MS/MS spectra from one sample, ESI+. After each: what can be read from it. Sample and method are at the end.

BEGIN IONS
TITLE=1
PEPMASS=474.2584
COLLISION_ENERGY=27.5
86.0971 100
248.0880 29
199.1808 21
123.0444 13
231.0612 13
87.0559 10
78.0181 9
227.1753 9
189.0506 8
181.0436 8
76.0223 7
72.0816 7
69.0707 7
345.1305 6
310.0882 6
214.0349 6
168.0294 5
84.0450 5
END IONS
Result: Low-mass fragments fit 123.0444 C7H7O2+, 87.0559 C3H7N2O+, 86.0971 C5H12N+, 84.0450 C4H6NO+. No confident formula. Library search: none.

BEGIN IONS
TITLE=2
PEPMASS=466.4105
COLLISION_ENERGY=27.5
89.0603 100
239.1490 75 C10H23O6+
133.0861 59
57.0708 36 C4H9+
71.0863 27 C5H11+
67.0551 26 C5H7+
85.1018 19 C6H13+
109.1016 18 C8H13+
177.1122 11
69.0707 11 C5H9+
83.0861 10 C6H11+
55.0551 9 C4H7+
68.0584 7
151.0968 7 C6H15O4+
449.3883 6
173.1177 6 C9H17O3+
97.1016 5 C7H13+
81.0704 5 C6H9+
END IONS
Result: [M+NH4]+ of C25H52O6; a weak lead is CCCCCCCCCCCCCCCOCCOCCOCCOCCOCCO or something close to it. Class: Organooxygen compounds. (p = 0.54).
Candidates for C25H52O6 [M+NH4]+, with the chance of each: CCCCCCCCCCCCCCCOCCOCCOCCOCCOCCO, p=0.54; other, p=0.46

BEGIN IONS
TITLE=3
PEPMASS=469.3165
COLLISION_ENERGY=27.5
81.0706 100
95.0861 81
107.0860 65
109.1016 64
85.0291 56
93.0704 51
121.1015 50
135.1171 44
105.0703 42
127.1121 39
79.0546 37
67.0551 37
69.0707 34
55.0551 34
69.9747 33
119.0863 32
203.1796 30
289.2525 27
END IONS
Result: Low-mass fragments fit 135.1171 C10H15+, 127.1121 C8H15O+, 121.1015 C9H13+, 119.0863 C9H11+, 109.1016 C8H13+, 107.0860 C8H11+, 105.0703 C8H9+, 95.0861 C7H11+, 93.0704 C7H9+, 85.0291 C4H5O2+, 81.0706 C6H9+, 79.0546 C6H7+. No confident formula. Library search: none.

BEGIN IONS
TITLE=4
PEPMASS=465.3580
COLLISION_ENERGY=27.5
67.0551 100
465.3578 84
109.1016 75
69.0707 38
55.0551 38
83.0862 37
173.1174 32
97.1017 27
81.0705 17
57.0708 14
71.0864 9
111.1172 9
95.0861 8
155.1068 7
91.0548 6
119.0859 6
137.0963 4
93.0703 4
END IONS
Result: Low-mass fragments fit 173.1174 C9H17O3+, 155.1068 C9H15O2+, 119.0859 C9H11+, 111.1172 C8H15+, 109.1016 C8H13+, 97.1017 C7H13+, 95.0861 C7H11+, 91.0548 C7H7+, 83.0862 C6H11+, 81.0705 C6H9+. No confident formula. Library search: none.

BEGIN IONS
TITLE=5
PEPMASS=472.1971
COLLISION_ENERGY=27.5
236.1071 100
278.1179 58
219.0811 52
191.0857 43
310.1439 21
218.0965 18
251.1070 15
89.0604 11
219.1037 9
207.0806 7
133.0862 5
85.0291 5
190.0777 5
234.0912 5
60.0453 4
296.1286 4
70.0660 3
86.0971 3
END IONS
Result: Mass differences fit C6H10O5 to 310.1439. Ranked ion formulas (unconfirmed): C25H30NO8+, score 0.87. Under C25H30NO8+: fragments: 310.1439 C19H20NO3+, 278.1179 C18H16NO2+, 251.1070 C17H15O2+, 236.1071 C16H14NO+, 234.0912 C16H12NO+, 219.0811 C16H11O+, 218.0965 C16H12N+, 207.0806 C15H11O+, 191.0857 C15H11+, 133.0862 C6H13O3+, 89.0604 C4H9O2+, 85.0291 C4H5O2+, 60.0453 C2H6NO+. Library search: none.

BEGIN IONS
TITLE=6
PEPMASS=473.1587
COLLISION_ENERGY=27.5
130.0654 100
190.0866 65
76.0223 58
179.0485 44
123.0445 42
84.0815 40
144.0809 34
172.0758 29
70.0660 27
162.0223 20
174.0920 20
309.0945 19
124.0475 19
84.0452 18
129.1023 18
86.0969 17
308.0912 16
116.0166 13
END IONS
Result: Low-mass fragments fit 144.0809 C10H10N+, 130.0654 C9H8N+, 129.1023 C6H13N2O+, 123.0445 C7H7O2+, 86.0969 C5H12N+, 84.0815 C5H10N+, 84.0452 C4H6NO+. Ranked ion formulas (unconfirmed): C20H29N2O9S+, score 0.21. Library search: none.

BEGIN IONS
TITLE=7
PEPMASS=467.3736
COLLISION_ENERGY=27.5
67.0551 100 C5H7+
467.3737 82 C28H51O5+ precursor
109.1016 82 C8H13+
57.0708 35 C4H9+
81.0706 31 C6H9+
95.0861 30 C7H11+
173.1176 29 C9H17O3+
71.0864 27 C5H11+
83.0863 17 C6H11+
85.1019 14 C6H13+
55.0551 12 C4H7+
69.0707 9 C5H9+
239.2373 8 C16H31O+
119.0860 7 C9H11+
155.1066 7 C9H15O2+
91.0548 5 C7H7+
93.0704 5 C7H9+
123.1168 4 C9H15+
END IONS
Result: Ion formula probably C28H51O5+. (p = 0.81).

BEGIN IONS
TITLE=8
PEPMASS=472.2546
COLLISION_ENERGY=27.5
472.2544 100 C23H38NO9+ precursor
310.2014 96 C17H28NO4+
164.1073 64 C10H14NO+
292.1912 29 C17H26NO3+
189.1278 25 C13H17O+
207.1383 23 C13H19O2+
85.0291 21 C4H5O2+
149.0963 21 C10H13O+
237.1362 19 C13H19NO3+•
69.0344 17 C4H5O+
205.1462 17 C13H19NO+•
87.0447 16 C4H7O2+
220.1334 15 C13H18NO2+
274.1801 15 C17H24NO2+
232.1333 15 C14H18NO2+
206.1541 13 C13H20NO+
161.1327 12 C12H17+
250.1441 11 C14H20NO3+
END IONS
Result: Ion formula probably C23H38NO9+. (p = 0.72).

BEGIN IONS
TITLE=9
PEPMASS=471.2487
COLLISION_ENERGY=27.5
134.9819 100 CH5NaO4P+
471.2486 65 C22H41NaO7P+ precursor
337.2738 42 C21H37O3+
67.0551 31 C5H7+
81.0706 30 C6H9+
95.0861 21 C7H11+
69.0707 16 C5H9+
55.0552 15 C4H7+
359.2562 14 C21H36NaO3+
79.0550 9 C6H7+
83.0862 9 C6H11+
109.1017 9 C8H13+
93.0705 9 C7H9+
57.0345 7 C3H5O+
91.0550 7 C7H7+
119.0857 6 C9H11+
105.0703 5 C8H9+
97.1017 5 C7H13+
END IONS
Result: [M+Na]+ of C22H41O7P; a weak lead is CCCCCC=CCC=CCCCCCCCC(=O)OCC(O)COP(=O)(O)OC or something close to it. Class: Glycerophospholipids. (p = 0.52).
Candidates for C22H41O7P [M+Na]+, with the chance of each: CCCCCC=CCC=CCCCCCCCC(=O)OCC(O)COP(=O)(O)OC, p=0.43; CCCCCC=CCC=CCCCCCCCC(=O)OC(CO)COP(=O)(O)OC (in silico), p=0.06; other, p=0.51

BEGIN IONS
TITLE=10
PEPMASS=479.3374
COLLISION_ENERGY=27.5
67.0551 100 C5H7+
81.0706 66 C6H9+
109.1016 56 C8H13+
95.0861 48 C7H11+
93.0705 45 C7H9+
79.0550 41 C6H7+
233.1903 32 C16H25O+
55.0552 30 C4H7+
461.3272 30 C28H45O5+ loss of H2O
91.0549 29 C7H7+
107.0860 29 C8H11+
135.1170 29 C10H15+
229.1436 27 C12H21O4+
121.1015 27 C9H13+
479.3377 24 C28H47O6+ precursor
105.0704 21 C8H9+
119.0860 21 C9H11+
97.1018 18 C7H13+
END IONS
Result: Ion formula probably C28H47O6+.

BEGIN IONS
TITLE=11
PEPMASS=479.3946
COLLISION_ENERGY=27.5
89.0604 100
133.0861 38
57.0708 38 C4H9+
71.0863 30 C5H11+
85.1019 17 C6H13+
177.1124 9
69.0707 5 C5H9+
73.0656 5 C4H9O+
83.0862 5 C6H11+
97.1017 5 C7H13+
283.1760 4 C12H27O7+
55.0551 4
99.1174 3
END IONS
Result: [M+H]+ of C26H54O7; a weak lead is 3,6,9,12,15,18-Hexaoxadotriacontan-1-ol, CCCCCCCCCCCCCCOCCOCCOCCOCCOCCOCCO or something close to it. Class: Organooxygen compounds. (p = 0.67).
Candidates for C26H54O7 [M+H]+, with the chance of each: 3,6,9,12,15,18-Hexaoxadotriacontan-1-ol, CCCCCCCCCCCCCCOCCOCCOCCOCCOCCOCCO, p=0.67; other, p=0.33

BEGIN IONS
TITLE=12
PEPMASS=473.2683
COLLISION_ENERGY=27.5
277.2164 100 C18H29O2+
162.0221 52 C5H8NO3S+
93.0705 40 C7H9+
107.0860 34 C8H11+
116.0169 32 C4H6NOS+
79.0550 29 C6H7+
81.0706 28 C6H9+
67.0551 22 C5H7+
135.1170 21 C10H15+
95.0861 19 C7H11+
91.0549 19 C7H7+
121.1015 16 C9H13+
105.0704 15 C8H9+
149.1326 15 C11H17+
55.0552 13 C4H7+
144.0116 13 C5H6NO2S+
58.9959 12 C2H3S+
119.0860 12 C9H11+
END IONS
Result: C23H41N2O6S+; most likely C23H40N2O6S as [M+H]+. No structure assigned. (p = 0.78).

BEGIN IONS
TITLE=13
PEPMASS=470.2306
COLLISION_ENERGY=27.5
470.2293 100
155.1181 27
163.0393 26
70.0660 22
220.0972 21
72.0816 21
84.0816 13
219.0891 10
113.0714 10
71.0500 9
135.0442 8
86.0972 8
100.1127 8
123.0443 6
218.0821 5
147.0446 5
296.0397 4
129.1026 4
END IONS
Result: Low-mass fragments fit 155.1181 C8H15N2O+, 129.1026 C6H13N2O+, 123.0443 C7H7O2+, 113.0714 C5H9N2O+, 100.1127 C6H14N+, 86.0972 C5H12N+, 84.0816 C5H10N+. No confident formula. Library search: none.

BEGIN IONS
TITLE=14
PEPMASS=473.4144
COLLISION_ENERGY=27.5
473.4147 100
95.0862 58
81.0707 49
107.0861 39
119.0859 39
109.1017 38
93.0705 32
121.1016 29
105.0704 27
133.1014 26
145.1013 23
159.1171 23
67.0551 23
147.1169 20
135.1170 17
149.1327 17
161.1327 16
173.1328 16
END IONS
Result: Ranked ion formulas (unconfirmed): C35H53+, score 0.87. Under C35H53+: fragment formulas: 173.1328 C13H17+, 161.1327 C12H17+, 159.1171 C12H15+, 149.1327 C11H17+, 147.1169 C11H15+, 145.1013 C11H13+, 135.1170 C10H15+, 133.1014 C10H13+, 121.1016 C9H13+, 119.0859 C9H11+, 109.1017 C8H13+, 107.0861 C8H11+, 105.0704 C8H9+, 95.0862 C7H11+, 93.0705 C7H9+, 81.0707 C6H9+, 67.0551 C5H7+. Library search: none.

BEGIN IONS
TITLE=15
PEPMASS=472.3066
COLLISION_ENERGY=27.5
171.0806 100 C12H11O+
265.1591 91 C19H21O+
81.0707 35 C6H9+
95.0860 25 C7H11+
107.0861 24 C8H11+
291.1747 24
401.2457 22
105.0699 20 C8H9+
109.1016 20 C8H13+
211.1125 20 C15H15O+
223.1126 20 C16H15O+
419.2592 19 C28H35O3+ loss of 2 H2O + NH3
197.0965 19 C14H13O+
69.0344 19 C4H5O+
93.0707 19 C7H9+
79.0549 17 C6H7+
67.0550 17 C5H7+
91.0548 17 C7H7+
END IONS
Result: Ion formula probably C28H42NO5+. (p = 0.86).

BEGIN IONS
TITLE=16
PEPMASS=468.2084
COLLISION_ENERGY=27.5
137.0964 100 C9H13O+
257.1385 93 C13H21O5+
109.1016 73 C8H13+
239.1281 58 C13H19O4+
86.0971 56
165.0914 53 C10H13O2+
70.0660 37
72.0816 33
147.0442 30 C9H7O2+
84.0815 29
67.0552 25 C5H7+
306.0590 25 C11H14O10+•
129.1027 23
81.0706 21 C6H9+
304.0531 15 C7H14NO12+
155.1068 14 C9H15O2+
433.1701 12
71.0499 11 C4H7O+
END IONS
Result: Ion formula probably C19H34NO12+. The call may need more than this one scan. (p = 0.60).

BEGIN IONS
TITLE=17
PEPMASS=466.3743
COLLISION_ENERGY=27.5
103.0395 100 C4H7O3+
103.0759 62 C5H11O2+
89.0604 46
59.0500 43 C3H7O+
57.0708 42 C4H9+
71.0864 37 C5H11+
85.1019 25 C6H13+
87.0447 24 C4H7O2+
207.1229 22 C9H19O5+
133.0863 15
121.0863 15 C5H13O3+
253.1283 12 C10H21O7+
147.0653 11 C6H11O4+
67.0551 10 C5H7+
235.1177 9 C10H19O6+
147.1017 8 C7H15O3+
131.0706 8 C6H11O3+
83.0862 7 C6H11+
END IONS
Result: Ion formula probably C24H52NO7+. (p = 0.64).
Candidates for C24H48O7 [M+NH4]+, with the chance of each: CCCCCCCCCCCCCCOCCOCCOCCOCCOCC(=O)O, p=0.26; CCCCCCCCCCCCOCCOCCOCCOCCOCCOC(C)=O, p=0.05; other, p=0.69

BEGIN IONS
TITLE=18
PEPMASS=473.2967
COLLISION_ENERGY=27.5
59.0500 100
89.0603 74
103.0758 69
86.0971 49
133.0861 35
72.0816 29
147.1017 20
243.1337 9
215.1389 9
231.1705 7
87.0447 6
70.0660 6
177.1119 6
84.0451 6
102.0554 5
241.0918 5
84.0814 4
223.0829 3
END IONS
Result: Low-mass fragments fit 147.1017 C7H15O3+, 133.0861 C6H13O3+, 103.0758 C5H11O2+, 102.0554 C4H8NO2+, 89.0603 C4H9O2+, 87.0447 C4H7O2+, 86.0971 C5H12N+, 84.0451 C4H6NO+. No confident formula. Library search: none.

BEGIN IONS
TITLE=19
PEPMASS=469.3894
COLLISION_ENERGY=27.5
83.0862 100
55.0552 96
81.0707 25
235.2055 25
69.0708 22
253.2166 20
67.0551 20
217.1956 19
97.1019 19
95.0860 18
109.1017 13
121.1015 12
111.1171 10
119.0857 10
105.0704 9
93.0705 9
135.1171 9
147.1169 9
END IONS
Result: Low-mass fragments fit 147.1169 C11H15+, 135.1171 C10H15+, 121.1015 C9H13+, 119.0857 C9H11+, 111.1171 C8H15+, 109.1017 C8H13+, 105.0704 C8H9+, 97.1019 C7H13+, 95.0860 C7H11+, 93.0705 C7H9+, 83.0862 C6H11+, 81.0707 C6H9+. No confident formula. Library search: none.

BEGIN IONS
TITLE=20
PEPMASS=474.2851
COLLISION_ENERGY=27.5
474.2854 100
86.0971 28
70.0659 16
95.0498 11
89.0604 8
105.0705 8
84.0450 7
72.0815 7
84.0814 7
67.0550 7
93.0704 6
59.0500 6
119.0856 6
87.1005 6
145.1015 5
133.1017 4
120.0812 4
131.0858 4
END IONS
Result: Low-mass fragments fit 145.1015 C11H13+, 133.1017 C10H13+, 131.0858 C10H11+, 120.0812 C8H10N+, 119.0856 C9H11+, 105.0705 C8H9+, 95.0498 C6H7O+, 93.0704 C7H9+, 89.0604 C4H9O2+, 86.0971 C5H12N+, 84.0814 C5H10N+, 84.0450 C4H6NO+, 72.0815 C4H10N+. No confident formula. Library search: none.

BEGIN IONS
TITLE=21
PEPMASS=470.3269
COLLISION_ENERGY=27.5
171.0805 100 C12H11O+
439.2845 84 C28H39O4+ loss of CH5N
109.1016 56 C8H13+
403.2638 35 C28H35O2+ loss of CH9NO2
267.1743 33 C19H23O+
265.1590 31 C19H21O+
155.1065 28 C9H15O2+
197.0967 27 C14H13O+
95.0862 27 C7H11+
421.2748 24 C28H37O3+ loss of CH7NO
81.0705 24 C6H9+
67.0551 23 C5H7+
184.0736 23 C9H12O4+•
143.0859 20 C11H11+
107.0861 20 C8H11+
263.1433 19
93.0705 19 C7H9+
121.1015 18 C9H13+
END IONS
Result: Ion formula probably C29H44NO4+. (p = 0.76).

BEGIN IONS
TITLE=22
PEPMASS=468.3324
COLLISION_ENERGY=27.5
81.0707 100 C6H9+
95.0862 70 C7H11+
107.0860 66 C8H11+
93.0705 65 C7H9+
119.0860 51 C9H11+
109.1017 47 C8H13+
121.1016 45 C9H13+
105.0704 44 C8H9+
79.0551 33 C6H7+
67.0551 32 C5H7+
91.0548 31 C7H7+
85.0291 29 C4H5O2+
147.1173 23 C11H15+
149.1327 23 C11H17+
161.1325 22 C12H17+
133.1016 21 C10H13+
135.1172 19 C10H15+
215.1794 17 C16H23+
END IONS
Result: C26H46NO6+; most likely C26H42O6 as [M+NH4]+. No structure assigned. (p = 0.82).

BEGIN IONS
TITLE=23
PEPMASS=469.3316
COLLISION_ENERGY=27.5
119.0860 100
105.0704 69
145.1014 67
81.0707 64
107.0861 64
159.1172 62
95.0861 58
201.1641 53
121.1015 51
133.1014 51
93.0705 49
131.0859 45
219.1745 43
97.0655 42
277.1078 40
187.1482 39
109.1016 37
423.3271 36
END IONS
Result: Mass differences fit CH2O2 to 423.3271. Low-mass fragments fit 159.1172 C12H15+, 145.1014 C11H13+, 133.1014 C10H13+, 131.0859 C10H11+, 121.1015 C9H13+, 119.0860 C9H11+, 109.1016 C8H13+, 107.0861 C8H11+, 105.0704 C8H9+, 97.0655 C6H9O+, 95.0861 C7H11+, 93.0705 C7H9+, 81.0707 C6H9+. No confident formula. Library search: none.

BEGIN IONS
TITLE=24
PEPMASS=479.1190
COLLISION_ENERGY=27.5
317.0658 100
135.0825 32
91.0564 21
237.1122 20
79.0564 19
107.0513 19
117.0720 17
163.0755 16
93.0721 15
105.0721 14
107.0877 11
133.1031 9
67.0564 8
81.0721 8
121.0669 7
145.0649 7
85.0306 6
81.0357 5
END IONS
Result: Composition C22H23O12+; not identified further.

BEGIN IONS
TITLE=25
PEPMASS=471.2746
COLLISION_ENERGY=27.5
263.1432 100 C19H19O+
289.1588 32
171.0807 27 C12H11O+
235.1119 22 C17H15O+
107.0860 17 C8H11+
105.0704 17 C8H9+
109.1015 15 C8H13+
81.0705 15 C6H9+
248.1195 13 C18H16O+•
197.0964 13 C14H13O+
221.0962 13 C16H13O+
91.0549 13 C7H7+
67.0551 12 C5H7+
69.0343 12 C4H5O+
235.1480 12 C18H19+
181.1012 12 C14H13+
121.0650 11 C8H9O+
281.1539 11 C19H21O2+
END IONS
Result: [M+H]+ of C28H38O6; probably Withanone, CC1=C(C)C(=O)OC(C(C)C2(O)CCC3C4C5OC5C5(O)CC=CC(=O)C5(C)C4CCC32C)C1 or a near isomer. Class: Steroids and steroid derivatives. (p = 0.74).
Candidates for C28H38O6 [M+H]+, with the chance of each: Withanone, CC1=C(C)C(=O)OC(C(C)C2(O)CCC3C4C5OC5C5(O)CC=CC(=O)C5(C)C4CCC32C)C1, p=0.29; Withastramonolide, 12-deoxy, CC1=C(CO)C(=O)OC(C(C)C2CCC3C4C5OC5C5(O)CC=CC(=O)C5(C)C4CCC23C)C1, p=0.10; CC1=C(C)C(=O)OC(C(C)C2(O)CCC3(O)C4CC=C5C(O)C=CC(=O)C5(C)C4CCC23C)C1, p=0.07; CC1=C(C)C(=O)OC(C(C)C2(O)CCC3C4C(O)C5OC56CC=CC(=O)C6(C)C4CCC32C)C1, p=0.05; other, p=0.49

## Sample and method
Organism listed for the study: Lycium chinense
MS platform: Q Exactive
Study: Reference metabolome of Lycium chinense, several tissues, redundant spectra removed
